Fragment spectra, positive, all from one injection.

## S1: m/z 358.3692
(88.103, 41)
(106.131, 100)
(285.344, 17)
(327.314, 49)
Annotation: Composition C22H48NO2+; not identified further. Some main peaks are unassigned, so the spectrum may be mixed. Observed at 28.6 min.

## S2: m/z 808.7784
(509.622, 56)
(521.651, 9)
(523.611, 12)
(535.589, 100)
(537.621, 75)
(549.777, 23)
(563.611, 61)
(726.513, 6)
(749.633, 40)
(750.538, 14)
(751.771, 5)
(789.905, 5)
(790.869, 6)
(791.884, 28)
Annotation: Ion formula probably C51H102NO5+. Observed at 28.6 min.

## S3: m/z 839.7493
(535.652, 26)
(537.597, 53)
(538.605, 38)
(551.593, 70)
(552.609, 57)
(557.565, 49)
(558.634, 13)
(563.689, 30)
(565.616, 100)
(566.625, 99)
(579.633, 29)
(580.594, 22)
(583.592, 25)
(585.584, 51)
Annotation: Ion formula probably C53H100NaO5+. Another ion of the same compound would help confirm this. Observed at 28.6 min.

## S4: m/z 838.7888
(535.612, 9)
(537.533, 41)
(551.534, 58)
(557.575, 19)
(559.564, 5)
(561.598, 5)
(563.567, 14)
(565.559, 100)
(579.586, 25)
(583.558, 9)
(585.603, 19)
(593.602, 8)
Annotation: Ion formula probably C52H104NO6+. Observed at 28.6 min.

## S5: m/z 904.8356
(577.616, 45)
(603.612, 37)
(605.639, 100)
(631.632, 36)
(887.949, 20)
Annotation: Composition C57H110NO6+; not identified further. This scan alone may not settle the call. Observed at 28.6 min.

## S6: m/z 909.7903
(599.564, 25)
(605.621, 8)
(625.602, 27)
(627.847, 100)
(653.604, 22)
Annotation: Composition C57H106NaO6+; not identified further. This scan alone may not settle the call. Observed at 28.6 min.

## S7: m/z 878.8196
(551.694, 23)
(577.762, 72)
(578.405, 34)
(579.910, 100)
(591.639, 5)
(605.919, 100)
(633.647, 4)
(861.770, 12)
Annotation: Ion formula probably C55H108NO6+. Some main peaks are unassigned, so the spectrum may be mixed. Observed at 28.6 min.

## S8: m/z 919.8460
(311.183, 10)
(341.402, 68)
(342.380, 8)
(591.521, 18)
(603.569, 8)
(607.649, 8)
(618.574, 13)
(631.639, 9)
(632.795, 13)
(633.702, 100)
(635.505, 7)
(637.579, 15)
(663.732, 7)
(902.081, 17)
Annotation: Ion formula probably C57H111N2O6+. Another ion of the same compound would help confirm this. Observed at 28.7 min.

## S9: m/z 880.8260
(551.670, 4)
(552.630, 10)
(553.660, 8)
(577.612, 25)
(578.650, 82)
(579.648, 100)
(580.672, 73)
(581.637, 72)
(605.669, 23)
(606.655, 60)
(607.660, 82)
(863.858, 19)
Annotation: Ion formula probably C55H108NO6+. The selected precursor is its M+2 isotope peak. Observed at 28.7 min.

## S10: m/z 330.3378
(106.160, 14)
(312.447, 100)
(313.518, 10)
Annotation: Ion formula probably C20H44NO2+. This scan alone may not settle the call. Some main peaks are unassigned, so the spectrum may be mixed. Observed at 28.7 min.

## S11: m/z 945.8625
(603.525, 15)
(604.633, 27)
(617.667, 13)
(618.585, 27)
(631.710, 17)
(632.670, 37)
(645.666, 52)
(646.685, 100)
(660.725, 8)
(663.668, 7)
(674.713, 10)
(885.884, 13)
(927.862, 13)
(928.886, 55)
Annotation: Ion formula probably C59H113N2O6+. Another ion of the same compound would help confirm this. Observed at 28.8 min.

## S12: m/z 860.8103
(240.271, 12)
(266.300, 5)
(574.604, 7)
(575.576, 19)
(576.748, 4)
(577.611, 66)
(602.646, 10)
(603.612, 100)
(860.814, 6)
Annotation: Ion formula probably C55H106NO5+. Observed at 28.8 min.

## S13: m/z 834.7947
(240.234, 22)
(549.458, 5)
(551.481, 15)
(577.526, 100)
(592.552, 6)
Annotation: Ion formula probably C53H104NO5+. This scan alone may not settle the call. Some main peaks are unassigned, so the spectrum may be mixed. Observed at 28.8 min.

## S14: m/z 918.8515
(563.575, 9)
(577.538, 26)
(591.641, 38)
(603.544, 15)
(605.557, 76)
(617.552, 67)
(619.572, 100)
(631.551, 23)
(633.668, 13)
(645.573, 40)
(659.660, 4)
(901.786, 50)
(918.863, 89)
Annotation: Composition C58H112NO6+; not identified further. Observed at 28.9 min.

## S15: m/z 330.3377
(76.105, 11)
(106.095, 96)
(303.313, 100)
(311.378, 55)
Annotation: Composition C20H44NO2+; not identified further. Some main peaks are unassigned, so the spectrum may be mixed. Observed at 28.9 min.

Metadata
Sample origin: Homo sapiens
Acquired on: LTQ Orbitrap Velos
Preparation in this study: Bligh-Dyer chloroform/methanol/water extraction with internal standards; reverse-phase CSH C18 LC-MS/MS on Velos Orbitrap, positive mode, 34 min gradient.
Material: cells
Strain: HEK293T
Time: 48 h
Treatment: viral protein orf6 plasmid
Project: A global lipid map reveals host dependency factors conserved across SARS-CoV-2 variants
